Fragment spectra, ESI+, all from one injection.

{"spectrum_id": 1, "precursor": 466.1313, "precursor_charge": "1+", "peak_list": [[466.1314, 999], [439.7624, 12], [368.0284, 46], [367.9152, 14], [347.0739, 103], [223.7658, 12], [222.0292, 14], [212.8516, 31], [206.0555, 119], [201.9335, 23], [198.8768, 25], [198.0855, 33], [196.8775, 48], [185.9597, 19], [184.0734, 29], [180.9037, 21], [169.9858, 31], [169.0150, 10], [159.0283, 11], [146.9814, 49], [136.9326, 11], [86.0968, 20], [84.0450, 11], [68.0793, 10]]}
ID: Fragments with one fitting formula: 86.0968 C5H12N+, 84.0450 C4H6NO+. Formula: undetermined. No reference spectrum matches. It comes off at 20 s.

{"spectrum_id": 2, "precursor": 384.0460, "precursor_charge": "1+", "peak_list": [[384.0503, 38, "precursor"], [365.9892, 64], [272.9301, 35], [254.9605, 51], [252.0727, 101], [249.0138, 54], [214.8500, 46], [212.8520, 78], [188.0569, 31], [184.0728, 80, "C7H10N3O3+"], [174.0387, 171], [164.9300, 52], [162.0772, 42], [159.0278, 39], [137.0458, 999], [134.9820, 41], [132.0766, 56, "C4H10N3O2+"], [116.0709, 68, "C5H10NO2+"], [110.0715, 105, "C5H8N3+"], [86.0968, 30], [84.0813, 44, "C5H10N+"], [70.9590, 34], [70.0657, 68, "C4H8N+"]]}
ID: Likely formula C11H16N5O6P ([M+K]+, ion C11H16KN5O6P+). Another ion of the same compound would help confirm this. Confidence 0.86. It comes off at 20 s.

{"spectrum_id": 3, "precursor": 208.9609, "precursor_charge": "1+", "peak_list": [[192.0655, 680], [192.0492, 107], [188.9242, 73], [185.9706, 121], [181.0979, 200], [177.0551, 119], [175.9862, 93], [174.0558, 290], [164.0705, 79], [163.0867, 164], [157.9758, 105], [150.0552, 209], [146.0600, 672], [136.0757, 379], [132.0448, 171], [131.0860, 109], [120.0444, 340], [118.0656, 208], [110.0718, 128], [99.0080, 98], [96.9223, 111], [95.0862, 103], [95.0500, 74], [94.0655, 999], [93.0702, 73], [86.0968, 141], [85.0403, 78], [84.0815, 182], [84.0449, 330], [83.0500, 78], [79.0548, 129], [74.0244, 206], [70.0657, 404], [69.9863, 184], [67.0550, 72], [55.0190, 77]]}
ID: Formula: undetermined. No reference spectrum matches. It comes off at 22 s.

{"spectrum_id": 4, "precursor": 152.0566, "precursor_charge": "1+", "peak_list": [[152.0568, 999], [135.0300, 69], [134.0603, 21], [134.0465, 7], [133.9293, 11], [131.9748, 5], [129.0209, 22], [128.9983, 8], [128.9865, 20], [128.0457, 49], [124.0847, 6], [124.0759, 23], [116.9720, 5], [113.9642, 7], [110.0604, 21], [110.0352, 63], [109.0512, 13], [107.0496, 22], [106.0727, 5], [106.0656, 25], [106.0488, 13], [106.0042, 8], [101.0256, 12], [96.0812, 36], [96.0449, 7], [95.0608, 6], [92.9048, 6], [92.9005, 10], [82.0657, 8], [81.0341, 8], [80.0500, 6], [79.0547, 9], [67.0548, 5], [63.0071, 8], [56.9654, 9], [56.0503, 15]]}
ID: The ion is C5H6N5O+. It comes off at 65 s.

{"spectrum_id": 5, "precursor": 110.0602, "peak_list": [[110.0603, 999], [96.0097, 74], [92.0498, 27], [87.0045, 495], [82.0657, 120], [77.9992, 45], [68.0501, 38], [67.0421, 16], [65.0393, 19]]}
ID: Ion formula probably C6H8NO+. May be an in-source fragment. It comes off at 93 s.

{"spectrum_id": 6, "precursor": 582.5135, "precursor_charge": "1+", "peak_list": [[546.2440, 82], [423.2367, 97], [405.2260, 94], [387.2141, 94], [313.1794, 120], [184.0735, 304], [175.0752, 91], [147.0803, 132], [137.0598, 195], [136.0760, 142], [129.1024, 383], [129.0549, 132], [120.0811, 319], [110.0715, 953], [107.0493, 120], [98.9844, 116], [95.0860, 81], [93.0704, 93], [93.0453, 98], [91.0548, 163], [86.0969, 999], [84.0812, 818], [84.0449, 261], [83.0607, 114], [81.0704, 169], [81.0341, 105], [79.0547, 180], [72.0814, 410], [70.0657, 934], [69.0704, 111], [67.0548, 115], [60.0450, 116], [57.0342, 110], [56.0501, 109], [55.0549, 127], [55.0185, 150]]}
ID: Fragments with one fitting formula: 120.0811 C8H10N+, 110.0715 C5H8N3+, 95.0860 C7H11+, 93.0704 C7H9+, 93.0453 C5H5N2+, 91.0548 C7H7+, 86.0969 C5H12N+, 84.0812 C5H10N+, 84.0449 C4H6NO+, 83.0607 C4H7N2+, 81.0704 C6H9+, 81.0341 C5H5O+, 79.0547 C6H7+, 72.0814 C4H10N+, 70.0657 C4H8N+, 69.0704 C5H9+, 67.0548 C5H7+, 60.0450 C2H6NO+, 57.0342 C3H5O+, 56.0501 C3H6N+, 55.0549 C4H7+, 55.0185 C3H3O+. Formula: undetermined. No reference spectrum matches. It comes off at 143 s.

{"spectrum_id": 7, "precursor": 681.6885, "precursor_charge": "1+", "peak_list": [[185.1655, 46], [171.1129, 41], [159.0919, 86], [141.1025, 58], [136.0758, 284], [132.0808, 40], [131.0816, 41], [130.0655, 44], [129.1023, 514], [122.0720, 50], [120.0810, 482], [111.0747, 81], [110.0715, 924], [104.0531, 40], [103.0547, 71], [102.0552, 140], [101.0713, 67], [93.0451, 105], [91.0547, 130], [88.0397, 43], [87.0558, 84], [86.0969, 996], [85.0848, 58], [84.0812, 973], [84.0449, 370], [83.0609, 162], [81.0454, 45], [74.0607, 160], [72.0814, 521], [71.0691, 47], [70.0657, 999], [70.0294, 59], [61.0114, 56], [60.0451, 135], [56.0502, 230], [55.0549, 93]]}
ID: Fragments with one fitting formula: 159.0919 C10H11N2+, 120.0810 C8H10N+, 110.0715 C5H8N3+, 103.0547 C8H7+, 102.0552 C4H8NO2+, 101.0713 C4H9N2O+, 93.0451 C5H5N2+, 91.0547 C7H7+, 87.0558 C3H7N2O+, 86.0969 C5H12N+, 84.0812 C5H10N+, 84.0449 C4H6NO+, 83.0609 C4H7N2+, 74.0607 C3H8NO+, 72.0814 C4H10N+, 70.0657 C4H8N+, 70.0294 C3H4NO+, 60.0451 C2H6NO+, 56.0502 C3H6N+, 55.0549 C4H7+. Formula candidates: C43H89N2O3+, score 0.12. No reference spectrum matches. It comes off at 144 s.

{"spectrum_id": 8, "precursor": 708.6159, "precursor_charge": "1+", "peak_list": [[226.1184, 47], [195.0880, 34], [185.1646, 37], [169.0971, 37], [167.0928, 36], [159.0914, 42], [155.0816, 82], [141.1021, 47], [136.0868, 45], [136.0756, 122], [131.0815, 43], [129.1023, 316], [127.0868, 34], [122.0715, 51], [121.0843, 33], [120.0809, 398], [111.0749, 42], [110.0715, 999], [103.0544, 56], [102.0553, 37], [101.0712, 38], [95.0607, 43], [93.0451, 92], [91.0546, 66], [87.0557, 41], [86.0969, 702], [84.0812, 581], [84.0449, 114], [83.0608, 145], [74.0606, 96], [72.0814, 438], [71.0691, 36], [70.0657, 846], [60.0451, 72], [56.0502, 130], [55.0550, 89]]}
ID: Fragments with one fitting formula: 122.0715 C6H8N3+, 120.0809 C8H10N+, 110.0715 C5H8N3+, 103.0544 C8H7+, 93.0451 C5H5N2+, 91.0546 C7H7+, 86.0969 C5H12N+, 84.0812 C5H10N+, 84.0449 C4H6NO+, 83.0608 C4H7N2+, 74.0606 C3H8NO+, 72.0814 C4H10N+, 70.0657 C4H8N+, 60.0451 C2H6NO+, 56.0502 C3H6N+, 55.0550 C4H7+. Formula: undetermined. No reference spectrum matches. It comes off at 144 s.

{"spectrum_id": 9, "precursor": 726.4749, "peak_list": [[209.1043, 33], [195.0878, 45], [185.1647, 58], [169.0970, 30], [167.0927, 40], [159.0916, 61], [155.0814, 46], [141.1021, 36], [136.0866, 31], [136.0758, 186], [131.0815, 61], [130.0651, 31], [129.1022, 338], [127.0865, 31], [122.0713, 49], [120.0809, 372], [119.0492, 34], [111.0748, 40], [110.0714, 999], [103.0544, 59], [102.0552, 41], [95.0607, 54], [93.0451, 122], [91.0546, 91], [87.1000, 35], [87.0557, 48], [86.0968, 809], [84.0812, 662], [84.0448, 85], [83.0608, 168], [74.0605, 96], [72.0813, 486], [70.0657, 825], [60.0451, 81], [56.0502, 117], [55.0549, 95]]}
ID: Fragments with one fitting formula: 159.0916 C10H11N2+, 131.0815 C5H11N2O2+, 120.0809 C8H10N+, 110.0714 C5H8N3+, 103.0544 C8H7+, 95.0607 C5H7N2+, 93.0451 C5H5N2+, 91.0546 C7H7+, 86.0968 C5H12N+, 84.0812 C5H10N+, 84.0448 C4H6NO+, 83.0608 C4H7N2+, 74.0605 C3H8NO+, 72.0813 C4H10N+, 70.0657 C4H8N+, 60.0451 C2H6NO+, 56.0502 C3H6N+, 55.0549 C4H7+. Formula: undetermined. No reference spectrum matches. It comes off at 145 s.

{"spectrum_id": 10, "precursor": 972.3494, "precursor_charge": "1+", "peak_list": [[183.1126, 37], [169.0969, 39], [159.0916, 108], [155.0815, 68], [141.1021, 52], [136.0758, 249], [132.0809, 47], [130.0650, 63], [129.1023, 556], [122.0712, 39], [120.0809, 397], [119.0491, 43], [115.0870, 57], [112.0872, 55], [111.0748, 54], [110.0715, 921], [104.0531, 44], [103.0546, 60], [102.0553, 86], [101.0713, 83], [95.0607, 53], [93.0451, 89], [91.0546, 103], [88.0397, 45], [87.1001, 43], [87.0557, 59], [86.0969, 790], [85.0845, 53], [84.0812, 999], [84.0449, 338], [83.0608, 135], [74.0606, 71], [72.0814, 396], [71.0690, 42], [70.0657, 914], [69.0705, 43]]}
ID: Fragments with one fitting formula: 159.0916 C10H11N2+, 130.0650 C9H8N+, 120.0809 C8H10N+, 115.0870 C5H11N2O+, 112.0872 C5H10N3+, 110.0715 C5H8N3+, 103.0546 C8H7+, 102.0553 C4H8NO2+, 101.0713 C4H9N2O+, 95.0607 C5H7N2+, 93.0451 C5H5N2+, 91.0546 C7H7+, 87.0557 C3H7N2O+, 86.0969 C5H12N+, 84.0812 C5H10N+, 84.0449 C4H6NO+, 83.0608 C4H7N2+, 74.0606 C3H8NO+, 72.0814 C4H10N+, 70.0657 C4H8N+. Formula: undetermined. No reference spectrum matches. It comes off at 146 s.

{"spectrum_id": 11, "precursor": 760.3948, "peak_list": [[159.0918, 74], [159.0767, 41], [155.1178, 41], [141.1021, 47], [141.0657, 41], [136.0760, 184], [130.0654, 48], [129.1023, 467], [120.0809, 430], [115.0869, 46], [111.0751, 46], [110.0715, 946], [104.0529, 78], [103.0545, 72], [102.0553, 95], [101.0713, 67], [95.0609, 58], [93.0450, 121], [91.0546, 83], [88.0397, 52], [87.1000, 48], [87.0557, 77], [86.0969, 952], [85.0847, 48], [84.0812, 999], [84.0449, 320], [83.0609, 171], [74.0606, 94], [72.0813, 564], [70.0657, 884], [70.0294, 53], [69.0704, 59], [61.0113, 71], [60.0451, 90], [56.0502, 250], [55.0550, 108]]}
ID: Fragments with one fitting formula: 159.0918 C10H11N2+, 120.0809 C8H10N+, 110.0715 C5H8N3+, 103.0545 C8H7+, 102.0553 C4H8NO2+, 101.0713 C4H9N2O+, 95.0609 C5H7N2+, 93.0450 C5H5N2+, 91.0546 C7H7+, 88.0397 C3H6NO2+, 87.0557 C3H7N2O+, 86.0969 C5H12N+, 84.0812 C5H10N+, 84.0449 C4H6NO+, 83.0609 C4H7N2+, 74.0606 C3H8NO+, 72.0813 C4H10N+, 70.0657 C4H8N+, 70.0294 C3H4NO+, 69.0704 C5H9+, 60.0451 C2H6NO+, 56.0502 C3H6N+, 55.0550 C4H7+. Formula: undetermined. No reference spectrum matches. It comes off at 146 s.

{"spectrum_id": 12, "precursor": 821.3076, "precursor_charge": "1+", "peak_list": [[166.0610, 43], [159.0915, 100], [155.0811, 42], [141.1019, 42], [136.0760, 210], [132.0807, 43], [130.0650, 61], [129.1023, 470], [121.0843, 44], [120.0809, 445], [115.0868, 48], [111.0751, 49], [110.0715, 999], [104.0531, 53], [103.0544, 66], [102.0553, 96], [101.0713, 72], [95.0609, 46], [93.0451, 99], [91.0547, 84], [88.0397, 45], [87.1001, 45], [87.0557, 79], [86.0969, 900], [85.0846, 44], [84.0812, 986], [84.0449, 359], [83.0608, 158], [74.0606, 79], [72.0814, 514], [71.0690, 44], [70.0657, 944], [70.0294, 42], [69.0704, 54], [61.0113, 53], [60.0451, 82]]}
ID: Fragments with one fitting formula: 159.0915 C10H11N2+, 130.0650 C9H8N+, 120.0809 C8H10N+, 110.0715 C5H8N3+, 103.0544 C8H7+, 102.0553 C4H8NO2+, 101.0713 C4H9N2O+, 93.0451 C5H5N2+, 91.0547 C7H7+, 87.0557 C3H7N2O+, 86.0969 C5H12N+, 84.0812 C5H10N+, 84.0449 C4H6NO+, 83.0608 C4H7N2+, 74.0606 C3H8NO+, 72.0814 C4H10N+, 70.0657 C4H8N+, 69.0704 C5H9+, 60.0451 C2H6NO+. Formula: undetermined. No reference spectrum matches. It comes off at 147 s.

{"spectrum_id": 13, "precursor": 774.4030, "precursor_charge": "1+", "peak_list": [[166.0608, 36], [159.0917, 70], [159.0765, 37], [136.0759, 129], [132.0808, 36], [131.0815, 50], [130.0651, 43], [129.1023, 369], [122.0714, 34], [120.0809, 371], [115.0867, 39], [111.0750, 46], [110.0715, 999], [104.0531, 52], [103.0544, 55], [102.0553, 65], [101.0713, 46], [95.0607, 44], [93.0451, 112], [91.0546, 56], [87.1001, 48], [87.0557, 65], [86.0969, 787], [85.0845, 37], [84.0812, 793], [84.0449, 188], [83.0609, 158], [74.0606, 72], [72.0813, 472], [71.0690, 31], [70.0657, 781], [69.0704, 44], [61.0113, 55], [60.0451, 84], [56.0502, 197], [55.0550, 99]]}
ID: Fragments with one fitting formula: 159.0917 C10H11N2+, 131.0815 C5H11N2O2+, 120.0809 C8H10N+, 110.0715 C5H8N3+, 103.0544 C8H7+, 102.0553 C4H8NO2+, 93.0451 C5H5N2+, 91.0546 C7H7+, 87.0557 C3H7N2O+, 86.0969 C5H12N+, 84.0812 C5H10N+, 84.0449 C4H6NO+, 83.0609 C4H7N2+, 74.0606 C3H8NO+, 72.0813 C4H10N+, 70.0657 C4H8N+, 60.0451 C2H6NO+, 56.0502 C3H6N+, 55.0550 C4H7+. Formula: undetermined. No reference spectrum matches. It comes off at 147 s.

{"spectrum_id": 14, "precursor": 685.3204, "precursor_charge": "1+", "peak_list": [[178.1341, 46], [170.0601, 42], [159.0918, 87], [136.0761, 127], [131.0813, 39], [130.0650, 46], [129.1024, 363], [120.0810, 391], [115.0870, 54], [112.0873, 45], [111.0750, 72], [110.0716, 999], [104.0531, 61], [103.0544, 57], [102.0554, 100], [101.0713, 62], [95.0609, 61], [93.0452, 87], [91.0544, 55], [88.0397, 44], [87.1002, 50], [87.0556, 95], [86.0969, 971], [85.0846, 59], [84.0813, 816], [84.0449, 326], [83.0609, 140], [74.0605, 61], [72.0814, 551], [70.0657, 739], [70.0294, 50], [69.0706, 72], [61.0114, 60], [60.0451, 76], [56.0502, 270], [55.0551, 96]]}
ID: Fragments with one fitting formula: 159.0918 C10H11N2+, 136.0761 C8H10NO+, 120.0810 C8H10N+, 115.0870 C5H11N2O+, 110.0716 C5H8N3+, 103.0544 C8H7+, 102.0554 C4H8NO2+, 101.0713 C4H9N2O+, 95.0609 C5H7N2+, 93.0452 C5H5N2+, 91.0544 C7H7+, 87.0556 C3H7N2O+, 86.0969 C5H12N+, 84.0813 C5H10N+, 84.0449 C4H6NO+, 83.0609 C4H7N2+, 74.0605 C3H8NO+, 72.0814 C4H10N+, 70.0657 C4H8N+, 69.0706 C5H9+, 60.0451 C2H6NO+, 56.0502 C3H6N+, 55.0551 C4H7+. Formula: undetermined. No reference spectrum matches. It comes off at 148 s.

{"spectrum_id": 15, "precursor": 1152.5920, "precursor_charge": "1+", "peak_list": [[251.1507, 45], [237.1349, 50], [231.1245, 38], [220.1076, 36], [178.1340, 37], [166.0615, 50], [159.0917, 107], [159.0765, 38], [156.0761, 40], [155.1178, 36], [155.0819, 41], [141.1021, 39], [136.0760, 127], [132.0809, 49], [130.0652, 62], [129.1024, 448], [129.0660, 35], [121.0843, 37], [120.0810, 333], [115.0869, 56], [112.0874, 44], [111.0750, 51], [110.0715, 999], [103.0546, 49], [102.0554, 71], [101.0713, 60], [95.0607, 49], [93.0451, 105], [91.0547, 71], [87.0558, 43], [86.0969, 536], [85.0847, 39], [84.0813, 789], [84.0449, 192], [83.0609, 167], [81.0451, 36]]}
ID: Fragments with one fitting formula: 159.0917 C10H11N2+, 130.0652 C9H8N+, 120.0810 C8H10N+, 115.0869 C5H11N2O+, 110.0715 C5H8N3+, 102.0554 C4H8NO2+, 101.0713 C4H9N2O+, 93.0451 C5H5N2+, 91.0547 C7H7+, 86.0969 C5H12N+, 84.0813 C5H10N+, 84.0449 C4H6NO+, 83.0609 C4H7N2+. Formula: undetermined. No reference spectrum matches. It comes off at 149 s.

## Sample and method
Sample origin: Golden Syrian hamster
Mass spectrometer: Q Exactive Plus
Study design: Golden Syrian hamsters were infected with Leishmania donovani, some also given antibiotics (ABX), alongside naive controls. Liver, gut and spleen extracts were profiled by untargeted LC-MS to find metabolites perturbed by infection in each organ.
Health: uninfected
Treatment: no antibiotics
Material: spleen
Method: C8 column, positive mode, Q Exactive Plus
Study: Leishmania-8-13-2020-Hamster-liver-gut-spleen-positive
